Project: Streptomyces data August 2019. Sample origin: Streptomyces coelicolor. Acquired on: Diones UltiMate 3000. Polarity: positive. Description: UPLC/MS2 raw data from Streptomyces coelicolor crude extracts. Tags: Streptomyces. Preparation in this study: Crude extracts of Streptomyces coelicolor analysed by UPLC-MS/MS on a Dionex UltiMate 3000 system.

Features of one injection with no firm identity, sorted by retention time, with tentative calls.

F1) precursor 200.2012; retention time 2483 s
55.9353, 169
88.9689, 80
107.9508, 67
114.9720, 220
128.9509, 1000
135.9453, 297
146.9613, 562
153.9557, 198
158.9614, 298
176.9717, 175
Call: Best ion formula, uncertain: C12H26NO+. Some main peaks are unassigned, so the spectrum may be mixed.

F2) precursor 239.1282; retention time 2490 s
53.5752, 54
59.0502, 937 "C3H7O+"
81.7778, 83
92.8026, 66
93.3277, 59
105.0339, 1000 "C7H5O+"
112.8324, 63
163.0751, 880 "C10H11O2+ (C3H8O2 lost)"
Call: Ion C13H19O4+, likely [M+H]+ of C13H18O4; structure open.
Structure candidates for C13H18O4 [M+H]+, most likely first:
- 2-[2-(2-methoxyethoxy)ethoxy]-1-phenylethanone, COCCOCCOCC(=O)c1ccccc1: 0.14
- 1-(2-hydroxypropoxy)propan-2-yl benzoate, CC(O)COCC(C)OC(=O)c1ccccc1: 0.09
- something else: 0.77

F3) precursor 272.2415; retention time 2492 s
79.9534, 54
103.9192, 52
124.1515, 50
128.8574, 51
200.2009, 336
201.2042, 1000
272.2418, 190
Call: Best ion formula, uncertain: C15H31N2O2+. The selected precursor is its M+1 isotope peak.

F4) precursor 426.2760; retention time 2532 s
56.9515, 74
91.8767, 112
100.8764, 80
140.1406, 85
175.0867, 1000 "C10H11N2O+"
256.0112, 80
289.9884, 108
373.1321, 81
410.0493, 85
426.2716, 82 "C25H36N3O3+ (precursor)"
Call: Best ion formula, uncertain: C25H36N3O3+.

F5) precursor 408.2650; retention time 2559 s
71.9219, 51
91.8775, 109
107.0659, 57
312.8253, 59
376.2383, 1000 "C24H30N3O+ (CH4O lost)"
408.2657, 909 "C25H34N3O2+ (precursor)"
Call: Best ion formula, uncertain: C25H34N3O2+.
Structure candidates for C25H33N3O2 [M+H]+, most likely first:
- CCC(O)CC1CCCCCCc2cc1c(C=C1N=C(c3ccc[nH]3)C=C1OC)[nH]2: 0.12
- something else: 0.88

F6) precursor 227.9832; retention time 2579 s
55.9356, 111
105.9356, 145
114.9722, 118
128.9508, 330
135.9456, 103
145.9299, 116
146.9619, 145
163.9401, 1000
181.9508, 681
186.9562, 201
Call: Likely inorganic or metal-containing ion.

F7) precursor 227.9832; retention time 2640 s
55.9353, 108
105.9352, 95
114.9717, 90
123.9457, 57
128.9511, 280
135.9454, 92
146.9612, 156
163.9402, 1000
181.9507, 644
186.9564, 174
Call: Likely inorganic or metal-containing ion.

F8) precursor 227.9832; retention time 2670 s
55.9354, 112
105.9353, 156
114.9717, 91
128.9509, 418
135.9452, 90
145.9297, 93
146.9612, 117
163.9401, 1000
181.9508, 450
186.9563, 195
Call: Likely inorganic or metal-containing ion.

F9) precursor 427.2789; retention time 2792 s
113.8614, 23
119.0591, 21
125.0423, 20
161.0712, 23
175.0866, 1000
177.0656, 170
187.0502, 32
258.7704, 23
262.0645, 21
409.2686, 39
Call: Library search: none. Tentative formulas, best first: C22H39N2O6+ (score 0.49, explains 65%); C20H40N2NaO6+ (score 0.13, explains 69%).

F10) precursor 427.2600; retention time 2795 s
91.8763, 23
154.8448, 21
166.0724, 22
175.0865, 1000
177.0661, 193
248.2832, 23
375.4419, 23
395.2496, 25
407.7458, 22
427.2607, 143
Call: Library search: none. Tentative formulas, best first: C25H35N2O4+ (score 0.42, explains 47%).

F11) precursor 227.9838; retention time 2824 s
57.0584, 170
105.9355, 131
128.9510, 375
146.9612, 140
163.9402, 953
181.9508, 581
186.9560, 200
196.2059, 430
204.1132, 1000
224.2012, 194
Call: Likely inorganic or metal-containing ion.

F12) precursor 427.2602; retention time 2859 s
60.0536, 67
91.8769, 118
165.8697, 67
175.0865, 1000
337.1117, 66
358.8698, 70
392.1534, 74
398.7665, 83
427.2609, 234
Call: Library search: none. Tentative formulas, best first: C25H35N2O4+ (score 0.12, explains 34%).

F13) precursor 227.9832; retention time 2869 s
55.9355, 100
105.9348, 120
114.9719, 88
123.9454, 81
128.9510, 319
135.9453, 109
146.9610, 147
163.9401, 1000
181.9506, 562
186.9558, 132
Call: Likely inorganic or metal-containing ion.

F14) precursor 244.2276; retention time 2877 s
55.9816, 46
62.9629, 42
91.8773, 111
154.0730, 51
163.8713, 60
184.2061, 1000 "C12H26N+ (C2H4O2 lost)"
199.0914, 119
244.2278, 114 "C14H30NO2+ (precursor)"
Call: Ion C14H30NO2+, likely [M+H]+ of C14H29NO2; structure open.

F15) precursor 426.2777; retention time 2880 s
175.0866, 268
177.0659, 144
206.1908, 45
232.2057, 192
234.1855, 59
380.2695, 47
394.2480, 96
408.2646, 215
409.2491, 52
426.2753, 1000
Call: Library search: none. Tentative formulas, best first: C25H36N3O3+ (score 0.41, explains 97%).
